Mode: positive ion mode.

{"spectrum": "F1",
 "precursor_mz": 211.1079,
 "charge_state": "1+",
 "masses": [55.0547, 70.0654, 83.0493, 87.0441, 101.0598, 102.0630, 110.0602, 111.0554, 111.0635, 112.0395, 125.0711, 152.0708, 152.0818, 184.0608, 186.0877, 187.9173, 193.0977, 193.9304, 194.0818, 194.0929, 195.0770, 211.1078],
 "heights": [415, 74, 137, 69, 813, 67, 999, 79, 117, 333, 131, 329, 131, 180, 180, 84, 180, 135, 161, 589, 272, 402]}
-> Best ion formula, uncertain: C10H15N2O3+. Confidence 0.59. Elutes at 0.4 min.
Peaks:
  55.0547: C4H7+
  70.0654: C4H8N+
  83.0493: C5H7O+
  87.0441: C4H7O2+
  101.0598: C5H9O2+
  110.0602: C6H8NO+
  111.0554: C5H7N2O+
  112.0395: C5H6NO2+ (loss of C5H9NO)
  125.0711: C6H9N2O+ (loss of C4H6O2)
  152.0708: C8H10NO2+ (loss of C2H5NO)
  193.0977: C10H13N2O2+ (loss of H2O)
  194.0818: C10H12NO3+ (loss of NH3)
  195.0770: C9H11N2O3+ (loss of CH4)
  211.1078: C10H15N2O3+ precursor

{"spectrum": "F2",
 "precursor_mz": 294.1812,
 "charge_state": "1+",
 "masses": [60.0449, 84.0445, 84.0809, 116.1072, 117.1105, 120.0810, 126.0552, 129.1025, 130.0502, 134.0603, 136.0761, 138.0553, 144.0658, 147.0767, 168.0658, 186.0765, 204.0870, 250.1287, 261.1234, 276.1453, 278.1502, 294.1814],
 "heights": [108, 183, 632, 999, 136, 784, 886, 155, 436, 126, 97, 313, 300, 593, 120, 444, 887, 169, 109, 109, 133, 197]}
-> Best ion formula, uncertain: C15H24N3O3+. Confidence 0.66. Elutes at 0.4 min.
Peaks:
  60.0449: C2H6NO+
  84.0445: C4H6NO+
  84.0809: C5H10N+
  116.1072: C6H14NO+
  120.0810: C8H10N+
  126.0552: C6H8NO2+
  129.1025: C6H13N2O+
  130.0502: C5H8NO3+
  134.0603: C8H8NO+
  136.0761: C8H10NO+
  138.0553: C7H8NO2+
  144.0658: C6H10NO3+
  147.0767: C5H11N2O3+
  168.0658: C8H10NO3+
  278.1502: C14H20N3O3+ (loss of CH4)
  294.1814: C15H24N3O3+ precursor

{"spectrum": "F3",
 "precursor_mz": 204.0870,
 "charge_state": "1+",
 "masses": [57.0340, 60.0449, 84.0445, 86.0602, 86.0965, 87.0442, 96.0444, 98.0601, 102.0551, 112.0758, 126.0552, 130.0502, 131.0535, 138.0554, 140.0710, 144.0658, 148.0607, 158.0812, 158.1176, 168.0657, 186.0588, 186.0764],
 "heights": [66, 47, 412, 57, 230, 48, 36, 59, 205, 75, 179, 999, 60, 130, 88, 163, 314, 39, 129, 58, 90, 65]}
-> [M+H]+ of C8H13NO5; a weak lead is 2-(propanoylamino)pentanedioic acid, CCC(=O)NC(CCC(=O)O)C(=O)O or something close to it. Confidence 0.58. Elutes at 0.4 min.
Peaks:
  57.0340: C3H5O+
  60.0449: C2H6NO+
  84.0445: C4H6NO+
  86.0602: C4H8NO+
  86.0965: C5H12N+
  87.0442: C4H7O2+
  98.0601: C5H8NO+
  102.0551: C4H8NO2+
  112.0758: C6H10NO+ (loss of C2H4O4)
  126.0552: C6H8NO2+ (loss of C2H6O3)
  130.0502: C5H8NO3+ (loss of C3H6O2)
  138.0554: C7H8NO2+ (loss of CH6O3)
  140.0710: C7H10NO2+ (loss of CH2O2 + H2O)
  144.0658: C6H10NO3+ (loss of C2H4O2)
  148.0607: C5H10NO4+ (loss of C3H4O)
  168.0657: C8H10NO3+ (loss of 2 H2O)
  186.0764: C8H12NO4+ (loss of H2O)
Chance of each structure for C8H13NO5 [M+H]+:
  0.42 2-(propanoylamino)pentanedioic acid, CCC(=O)NC(CCC(=O)O)C(=O)O
  0.58 other

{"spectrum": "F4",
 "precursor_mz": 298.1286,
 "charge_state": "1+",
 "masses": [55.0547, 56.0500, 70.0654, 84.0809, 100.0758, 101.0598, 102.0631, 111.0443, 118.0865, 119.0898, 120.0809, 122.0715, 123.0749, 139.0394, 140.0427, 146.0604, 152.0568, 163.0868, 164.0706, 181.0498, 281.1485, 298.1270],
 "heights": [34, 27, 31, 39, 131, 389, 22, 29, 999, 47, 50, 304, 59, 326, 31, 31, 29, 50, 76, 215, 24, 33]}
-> Likely formula C14H19NO6 ([M+H]+, ion C14H20NO6+). Confidence 0.77. Elutes at 0.4 min.
Peaks:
  100.0758: C5H10NO+
  101.0598: C5H9O2+
  118.0865: C5H12NO2+
  120.0809: C8H10N+
  139.0394: C7H7O3+
  164.0706: C9H10NO2+
  181.0498: C9H9O4+
  298.1270: C14H20NO6+ precursor

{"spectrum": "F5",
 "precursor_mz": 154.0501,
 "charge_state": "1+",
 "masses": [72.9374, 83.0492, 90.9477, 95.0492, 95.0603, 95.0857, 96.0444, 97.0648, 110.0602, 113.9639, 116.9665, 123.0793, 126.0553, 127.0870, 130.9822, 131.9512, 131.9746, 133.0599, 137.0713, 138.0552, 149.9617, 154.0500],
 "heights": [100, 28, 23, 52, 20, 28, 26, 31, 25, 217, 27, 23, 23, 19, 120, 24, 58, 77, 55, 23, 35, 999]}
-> Likely formula C7H7NO3 ([M+H]+, ion C7H8NO3+). Elutes at 0.4 min.

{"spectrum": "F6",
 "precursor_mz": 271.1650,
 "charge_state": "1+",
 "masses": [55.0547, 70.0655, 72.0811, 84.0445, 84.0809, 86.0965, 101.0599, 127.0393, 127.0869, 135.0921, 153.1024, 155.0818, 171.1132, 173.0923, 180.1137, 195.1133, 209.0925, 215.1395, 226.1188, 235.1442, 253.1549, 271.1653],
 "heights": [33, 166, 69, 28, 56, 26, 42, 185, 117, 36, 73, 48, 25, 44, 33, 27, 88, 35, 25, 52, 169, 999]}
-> Best ion formula, uncertain: C13H23N2O4+. Confidence 0.59. Elutes at 0.5 min.
Peaks:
  55.0547: C4H7+
  70.0655: C4H8N+
  72.0811: C4H10N+
  84.0445: C4H6NO+
  84.0809: C5H10N+
  86.0965: C5H12N+
  101.0599: C5H9O2+
  127.0393: C6H7O3+
  127.0869: C6H11N2O+
  135.0921: C8H11N2+
  153.1024: C8H13N2O+
  155.0818: C7H11N2O2+
  171.1132: C8H15N2O2+
  173.0923: C7H13N2O3+ (loss of C6H10O)
  195.1133: C10H15N2O2+ (loss of C3H8O2)
  209.0925: C10H13N2O3+ (loss of C3H10O)
  215.1395: C10H19N2O3+ (loss of C3H4O)
  235.1442: C13H19N2O2+ (loss of 2 H2O)
  253.1549: C13H21N2O3+ (loss of H2O)
  271.1653: C13H23N2O4+ precursor

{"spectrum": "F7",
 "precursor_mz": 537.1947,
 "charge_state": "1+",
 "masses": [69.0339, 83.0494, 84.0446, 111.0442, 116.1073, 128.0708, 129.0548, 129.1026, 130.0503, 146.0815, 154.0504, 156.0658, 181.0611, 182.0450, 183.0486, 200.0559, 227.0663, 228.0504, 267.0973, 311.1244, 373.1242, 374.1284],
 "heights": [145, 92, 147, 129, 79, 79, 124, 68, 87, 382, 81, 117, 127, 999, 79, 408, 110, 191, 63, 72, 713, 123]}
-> Small ions: 156.0658 C7H10NO3+, 154.0504 C7H8NO3+, 146.0815 C6H12NO3+, 130.0503 C5H8NO3+, 129.1026 C6H13N2O+, 129.0548 C6H9O3+, 128.0708 C6H10NO2+, 116.1073 C6H14NO+, 111.0442 C6H7O2+, 84.0446 C4H6NO+, 83.0494 C5H7O+, 69.0339 C4H5O+. Tentative formulas, best first: C23H33N6O5S2+, score 0.08. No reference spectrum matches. Elutes at 0.5 min.

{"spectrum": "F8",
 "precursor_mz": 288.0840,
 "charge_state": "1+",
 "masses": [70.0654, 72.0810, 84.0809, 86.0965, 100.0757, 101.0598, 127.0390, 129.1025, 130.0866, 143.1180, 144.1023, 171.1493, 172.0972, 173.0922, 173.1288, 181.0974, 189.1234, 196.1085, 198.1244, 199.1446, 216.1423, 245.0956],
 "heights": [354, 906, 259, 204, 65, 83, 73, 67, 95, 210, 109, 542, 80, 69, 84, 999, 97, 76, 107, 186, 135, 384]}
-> Best ion formula, uncertain: C13H15NNaO5+. This spectrum alone may not be enough to confirm it. Elutes at 0.5 min.

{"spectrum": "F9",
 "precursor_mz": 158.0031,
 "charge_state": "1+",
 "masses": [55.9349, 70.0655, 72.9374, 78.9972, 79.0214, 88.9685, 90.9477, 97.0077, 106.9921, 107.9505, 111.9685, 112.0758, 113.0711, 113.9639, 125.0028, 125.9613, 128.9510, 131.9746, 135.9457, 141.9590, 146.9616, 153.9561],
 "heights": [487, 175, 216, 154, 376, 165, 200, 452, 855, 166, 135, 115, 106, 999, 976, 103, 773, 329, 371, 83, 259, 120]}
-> Likely inorganic or metal-containing ion. Confidence 0.80. Elutes at 0.5 min.

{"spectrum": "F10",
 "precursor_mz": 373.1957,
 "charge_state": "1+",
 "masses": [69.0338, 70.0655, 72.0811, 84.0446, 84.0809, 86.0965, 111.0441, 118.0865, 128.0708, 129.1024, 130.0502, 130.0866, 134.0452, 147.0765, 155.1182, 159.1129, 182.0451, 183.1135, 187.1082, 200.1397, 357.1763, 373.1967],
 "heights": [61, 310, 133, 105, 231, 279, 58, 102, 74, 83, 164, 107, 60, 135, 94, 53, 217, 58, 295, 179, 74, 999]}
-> Small ions: 159.1129 C7H15N2O2+, 155.1182 C8H15N2O+, 147.0765 C5H11N2O3+, 130.0866 C6H12NO2+, 130.0502 C5H8NO3+, 129.1024 C6H13N2O+, 128.0708 C6H10NO2+, 118.0865 C5H12NO2+, 111.0441 C6H7O2+, 86.0965 C5H12N+, 84.0809 C5H10N+, 84.0446 C4H6NO+, 72.0811 C4H10N+, 70.0655 C4H8N+, 69.0338 C4H5O+. Often a marker: 86.0965 (leucine or isoleucine immonium), 84.0809 (lysine or pipecolate immonium), 84.0446 (glutamate or glutamine fragment); isomers are possible. No formula scored well. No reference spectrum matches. Elutes at 0.5 min.

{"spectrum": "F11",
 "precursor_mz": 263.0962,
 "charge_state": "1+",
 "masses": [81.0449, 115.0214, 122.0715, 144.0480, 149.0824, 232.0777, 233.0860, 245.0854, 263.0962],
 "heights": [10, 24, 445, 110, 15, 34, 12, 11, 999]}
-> Likely Thiochrome, CC1=C(CCO)SC2=Nc3nc(C)ncc3CN21 (C12H14N4OS, [M+H]+). Class: Diazines. Confidence 0.87. Elutes at 0.5 min.
Peaks:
  115.0214: C5H7OS+
  122.0715: C6H8N3+
  144.0480: C6H10NOS+
  263.0962: C12H15N4OS+ precursor
Chance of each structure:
  0.87 Thiochrome, CC1=C(CCO)SC2=Nc3nc(C)ncc3CN21 as [M+H]+
  0.10 CC1=NC(=N)C(=C[n+]2csc(CCO)c2C)C=N1 as [M]+
  0.03 other

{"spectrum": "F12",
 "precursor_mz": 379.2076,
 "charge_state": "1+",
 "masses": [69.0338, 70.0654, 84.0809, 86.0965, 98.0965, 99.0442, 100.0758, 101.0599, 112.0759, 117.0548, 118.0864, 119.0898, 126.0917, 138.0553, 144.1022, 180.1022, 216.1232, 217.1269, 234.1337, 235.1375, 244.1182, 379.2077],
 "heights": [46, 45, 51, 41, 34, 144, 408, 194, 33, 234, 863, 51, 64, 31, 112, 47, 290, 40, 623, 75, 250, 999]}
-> Likely formula C16H30N2O8 ([M+H]+, ion C16H31N2O8+). Confidence 0.86. Elutes at 0.5 min.
Peaks:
  69.0338: C4H5O+
  70.0654: C4H8N+
  84.0809: C5H10N+
  86.0965: C5H12N+
  99.0442: C5H7O2+
  100.0758: C5H10NO+
  101.0599: C5H9O2+
  117.0548: C5H9O3+
  118.0864: C5H12NO2+
  126.0917: C7H12NO+
  144.1022: C7H14NO2+
  180.1022: C10H14NO2+
  216.1232: C10H18NO4+
  234.1337: C10H20NO5+
  244.1182: C11H18NO5+
  379.2077: C16H31N2O8+ precursor

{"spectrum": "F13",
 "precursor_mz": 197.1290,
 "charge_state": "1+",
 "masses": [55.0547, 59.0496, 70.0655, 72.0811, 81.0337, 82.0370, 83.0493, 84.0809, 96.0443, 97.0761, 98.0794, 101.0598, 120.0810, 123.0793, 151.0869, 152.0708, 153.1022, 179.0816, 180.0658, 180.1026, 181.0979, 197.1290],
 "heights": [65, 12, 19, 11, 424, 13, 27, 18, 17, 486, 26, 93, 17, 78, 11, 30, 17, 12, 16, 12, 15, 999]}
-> Best ion formula, uncertain: C10H17N2O2+. Confidence 0.59. Elutes at 0.5 min.
Peaks:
  55.0547: C4H7+
  81.0337: C5H5O+
  83.0493: C5H7O+
  97.0761: C5H9N2+
  101.0598: C5H9O2+ (loss of C5H8N2)
  152.0708: C8H10NO2+ (loss of C2H7N)
  197.1290: C10H17N2O2+ precursor

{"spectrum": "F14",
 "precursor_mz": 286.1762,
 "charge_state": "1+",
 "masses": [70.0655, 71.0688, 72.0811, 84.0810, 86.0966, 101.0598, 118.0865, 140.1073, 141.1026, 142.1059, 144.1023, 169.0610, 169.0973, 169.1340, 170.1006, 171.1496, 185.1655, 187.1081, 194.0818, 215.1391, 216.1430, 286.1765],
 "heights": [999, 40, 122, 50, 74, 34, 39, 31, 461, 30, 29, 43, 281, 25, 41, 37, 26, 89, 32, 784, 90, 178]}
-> [M+H]+ of C13H23N3O4; a weak lead is Ala-Pro-Val, CC(N)C(=O)N1CCCC1C(=O)NC(C(=O)O)C(C)C or something close to it. Confidence 0.63. Elutes at 0.5 min.
Peaks:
  70.0655: C4H8N+
  72.0811: C4H10N+
  84.0810: C5H10N+
  86.0966: C5H12N+
  141.1026: C7H13N2O+
  169.0610: C7H9N2O3+
  169.0973: C8H13N2O2+
  187.1081: C8H15N2O3+ (loss of C5H9NO)
  215.1391: C10H19N2O3+ (loss of C3H5NO)
  286.1765: C13H24N3O4+ precursor
Chance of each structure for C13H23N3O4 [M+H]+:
  0.63 Ala-Pro-Val, CC(N)C(=O)N1CCCC1C(=O)NC(C(=O)O)C(C)C
  0.37 other

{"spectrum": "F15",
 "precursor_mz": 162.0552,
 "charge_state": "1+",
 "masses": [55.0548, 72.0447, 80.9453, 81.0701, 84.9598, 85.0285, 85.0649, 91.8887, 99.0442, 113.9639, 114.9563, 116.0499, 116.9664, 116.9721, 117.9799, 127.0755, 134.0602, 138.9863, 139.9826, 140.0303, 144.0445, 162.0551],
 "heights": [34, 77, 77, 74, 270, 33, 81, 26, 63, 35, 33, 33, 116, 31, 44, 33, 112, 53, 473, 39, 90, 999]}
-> Best ion formula, uncertain: C9H8NO2+. Elutes at 0.5 min.

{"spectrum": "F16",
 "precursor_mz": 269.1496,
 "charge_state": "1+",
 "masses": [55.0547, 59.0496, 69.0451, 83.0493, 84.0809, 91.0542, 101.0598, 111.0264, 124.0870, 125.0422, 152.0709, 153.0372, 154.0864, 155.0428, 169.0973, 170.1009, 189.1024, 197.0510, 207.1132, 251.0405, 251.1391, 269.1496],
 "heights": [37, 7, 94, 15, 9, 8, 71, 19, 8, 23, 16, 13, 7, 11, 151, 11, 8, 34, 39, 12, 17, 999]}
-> Best ion formula, uncertain: C13H21N2O4+. Confidence 0.69. Elutes at 0.5 min.
Peaks:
  55.0547: C4H7+
  59.0496: C3H7O+
  69.0451: C3H5N2+
  83.0493: C5H7O+
  84.0809: C5H10N+
  91.0542: C7H7+
  101.0598: C5H9O2+
  152.0709: C8H10NO2+
  154.0864: C8H12NO2+
  169.0973: C8H13N2O2+
  189.1024: C11H13N2O+ (loss of C2H8O3)
  207.1132: C11H15N2O2+ (loss of C2H6O2)
  251.1391: C13H19N2O3+ (loss of H2O)
  269.1496: C13H21N2O4+ precursor
Chance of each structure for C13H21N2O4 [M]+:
  0.17 O=C(O)CCCCn1cc[n+](CCCCC(=O)O)c1 (in silico)
  0.83 other

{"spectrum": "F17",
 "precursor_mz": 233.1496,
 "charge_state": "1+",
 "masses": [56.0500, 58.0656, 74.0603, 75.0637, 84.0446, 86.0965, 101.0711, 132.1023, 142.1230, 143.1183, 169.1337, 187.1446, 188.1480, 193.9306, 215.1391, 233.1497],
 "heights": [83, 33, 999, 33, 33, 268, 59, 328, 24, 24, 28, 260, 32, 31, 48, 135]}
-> Likely formula C10H20N2O4 ([M+H]+, ion C10H21N2O4+). Confidence 0.99. Elutes at 0.5 min.
Peaks:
  56.0500: C3H6N+
  74.0603: C3H8NO+
  86.0965: C5H12N+
  101.0711: C4H9N2O+
  132.1023: C6H14NO2+
  187.1446: C9H19N2O2+ (loss of CH2O2)
  215.1391: C10H19N2O3+ (loss of H2O)
  233.1497: C10H21N2O4+ precursor
Chance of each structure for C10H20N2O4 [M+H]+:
  0.30 Threonylleucine, CC(C)CC(NC(=O)C(N)C(C)O)C(=O)O
  0.10 Thr-Ile, CCC(C)C(NC(=O)C(N)C(C)O)C(=O)O
  0.60 other

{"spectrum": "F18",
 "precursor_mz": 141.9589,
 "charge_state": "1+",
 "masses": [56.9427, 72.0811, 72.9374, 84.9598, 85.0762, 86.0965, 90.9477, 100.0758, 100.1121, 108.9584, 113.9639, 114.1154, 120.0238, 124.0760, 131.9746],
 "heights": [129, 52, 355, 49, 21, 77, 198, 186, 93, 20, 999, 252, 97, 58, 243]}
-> Likely inorganic or metal-containing ion. Confidence 0.80. Elutes at 0.5 min.

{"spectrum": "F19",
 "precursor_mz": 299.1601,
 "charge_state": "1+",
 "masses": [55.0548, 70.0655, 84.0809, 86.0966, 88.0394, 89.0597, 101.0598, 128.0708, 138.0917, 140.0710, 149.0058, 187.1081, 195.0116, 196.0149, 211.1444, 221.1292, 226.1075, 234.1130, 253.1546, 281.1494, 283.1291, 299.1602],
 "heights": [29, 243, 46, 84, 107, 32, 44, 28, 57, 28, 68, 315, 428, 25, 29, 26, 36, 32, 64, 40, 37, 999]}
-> Best ion formula, uncertain: C14H23N2O5+. This spectrum alone may not be enough to confirm it. Confidence 0.55. Elutes at 0.5 min.
Peaks:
  55.0548: C4H7+
  70.0655: C4H8N+
  84.0809: C5H10N+
  86.0966: C5H12N+
  88.0394: C3H6NO2+
  89.0597: C4H9O2+
  101.0598: C5H9O2+
  128.0708: C6H10NO2+
  138.0917: C8H12NO+
  140.0710: C7H10NO2+
  187.1081: C8H15N2O3+
  211.1444: C11H19N2O2+ (loss of C3H4O3)
  221.1292: C12H17N2O2+ (loss of C2H6O3)
  226.1075: C11H16NO4+ (loss of C3H7NO)
  234.1130: C13H16NO3+ (loss of CH7NO2)
  253.1546: C13H21N2O3+ (loss of CH2O2)
  281.1494: C14H21N2O4+ (loss of H2O)
  283.1291: C13H19N2O5+ (loss of CH4)
  299.1602: C14H23N2O5+ precursor

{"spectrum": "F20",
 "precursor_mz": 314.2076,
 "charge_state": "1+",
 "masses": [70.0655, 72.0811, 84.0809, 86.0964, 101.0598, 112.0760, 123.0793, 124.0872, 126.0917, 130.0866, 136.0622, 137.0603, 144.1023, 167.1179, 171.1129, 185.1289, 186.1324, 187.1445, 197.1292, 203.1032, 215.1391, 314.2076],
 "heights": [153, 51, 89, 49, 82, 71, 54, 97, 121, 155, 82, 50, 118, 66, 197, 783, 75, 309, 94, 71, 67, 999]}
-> Best ion formula, uncertain: C15H28N3O4+. Another ion of the same compound would help confirm this. Confidence 0.75. Elutes at 0.6 min.
Peaks:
  70.0655: C4H8N+
  72.0811: C4H10N+
  84.0809: C5H10N+
  86.0964: C5H12N+
  101.0598: C5H9O2+
  112.0760: C6H10NO+
  124.0872: C6H10N3+
  126.0917: C7H12NO+
  130.0866: C6H12NO2+
  137.0603: C8H9O2+
  144.1023: C7H14NO2+
  167.1179: C9H15N2O+
  171.1129: C8H15N2O2+
  185.1289: C9H17N2O2+
  187.1445: C9H19N2O2+
  197.1292: C10H17N2O2+
  203.1032: C8H15N2O4+
  215.1391: C10H19N2O3+ (loss of C5H9NO)
  314.2076: C15H28N3O4+ precursor

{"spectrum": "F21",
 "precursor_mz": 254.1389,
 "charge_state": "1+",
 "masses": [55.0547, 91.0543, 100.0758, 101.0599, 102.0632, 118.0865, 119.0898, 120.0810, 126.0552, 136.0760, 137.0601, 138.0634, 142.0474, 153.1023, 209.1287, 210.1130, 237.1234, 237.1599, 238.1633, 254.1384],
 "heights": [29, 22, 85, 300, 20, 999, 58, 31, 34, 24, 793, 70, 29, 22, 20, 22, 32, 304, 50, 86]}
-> Likely formula C13H19NO4 ([M+H]+, ion C13H20NO4+). Confidence 0.88. Elutes at 0.6 min.
Peaks:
  100.0758: C5H10NO+
  101.0599: C5H9O2+
  118.0865: C5H12NO2+
  137.0601: C8H9O2+
  254.1384: C13H20NO4+ precursor

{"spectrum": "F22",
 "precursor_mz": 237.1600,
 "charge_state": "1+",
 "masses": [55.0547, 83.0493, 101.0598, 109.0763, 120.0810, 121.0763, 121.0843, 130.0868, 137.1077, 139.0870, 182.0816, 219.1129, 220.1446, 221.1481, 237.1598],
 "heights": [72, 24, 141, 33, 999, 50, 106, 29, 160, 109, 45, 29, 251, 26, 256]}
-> Likely formula C13H20N2O2 ([M+H]+, ion C13H21N2O2+). Confidence 0.74. Elutes at 0.6 min.
Peaks:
  55.0547: C4H7+
  101.0598: C5H9O2+
  120.0810: C8H10N+
  121.0763: C7H9N2+
  137.1077: C8H13N2+
  139.0870: C7H11N2O+ (loss of C6H10O)
  237.1598: C13H21N2O2+ precursor
